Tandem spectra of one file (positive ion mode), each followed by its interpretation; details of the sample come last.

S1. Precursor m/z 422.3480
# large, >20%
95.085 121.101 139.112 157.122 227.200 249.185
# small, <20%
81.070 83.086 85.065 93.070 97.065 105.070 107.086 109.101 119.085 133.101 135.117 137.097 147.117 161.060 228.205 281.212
Ion C22H48NO6+, likely [M+NH4]+ of C22H44O6; structure open. This scan alone may not settle the call. It comes off at 10.8 min.
Possible structures for C22H44O6 [M+NH4]+ (probability): 2-[2-[2-(2-ethoxyethoxy)ethoxy]ethoxy]ethyl dodecanoate, CCCCCCCCCCCC(=O)OCCOCCOCCOCCOCC, p=0.44; not listed, p=0.56
Peak assignments: m/z 81.070 C6H9+; m/z 83.086 C6H11+; m/z 85.065 C5H9O+; m/z 93.070 C7H9+; m/z 95.085 C7H11+; m/z 97.065 C6H9O+; m/z 105.070 C8H9+; m/z 107.086 C8H11+; m/z 109.101 C8H13+; m/z 119.085 C9H11+; m/z 121.101 C9H13+; m/z 133.101 C10H13+; m/z 135.117 C10H15+; m/z 137.097 C9H13O+; m/z 139.112 C9H15O+; m/z 147.117 C11H15+; m/z 157.122 C9H17O2+; m/z 227.200 C14H27O2+

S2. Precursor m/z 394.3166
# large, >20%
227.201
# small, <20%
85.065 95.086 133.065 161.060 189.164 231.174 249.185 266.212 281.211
Composition C20H44NO6+; not identified further. Much of the strong signal is not assigned to this ion. It comes off at 10.8 min.

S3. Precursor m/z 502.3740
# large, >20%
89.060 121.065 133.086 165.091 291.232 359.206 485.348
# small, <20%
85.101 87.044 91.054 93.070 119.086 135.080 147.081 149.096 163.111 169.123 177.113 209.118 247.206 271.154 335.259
[M+NH4]+ of C27H48O7; a weak lead is CCCCCCCCCc1ccc(OCCOCCOCCOCCOCCOCCO)cc1 or something close to it. It comes off at 10.8 min.
Possible structures for C27H48O7 [M+NH4]+ (probability): CCCCCCC(C)(C)c1ccc(OCCOCCOCCOCCOCCOCCO)cc1, p=0.21; CCCCCCCCCc1ccc(OCCOCCOCCOCCOCCOCCO)cc1, p=0.14; not listed, p=0.65
Peak assignments: m/z 85.101 C6H13+; m/z 87.044 C4H7O2+; m/z 91.054 C7H7+; m/z 93.070 C7H9+; m/z 119.086 C9H11+; m/z 121.065 C8H9O+; m/z 135.080 C9H11O+; m/z 147.081 C10H11O+; m/z 149.096 C10H13O+; m/z 163.111 C11H15O+; m/z 165.091 C10H13O2+; m/z 169.123 C10H17O2+; m/z 209.118 C12H17O3+; m/z 247.206 C17H27O+; m/z 271.154 C14H23O5+; m/z 359.206 C18H31O7+; m/z 485.348 C27H49O7+ (loss of NH3)

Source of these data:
Source given for the study: environmental samples
MS platform: Q Exactive
Sample: setting: coral reef; material: reef water dissolved organic matter
Title: Moorea2021 Diel PearlJam Recharge
MassIVE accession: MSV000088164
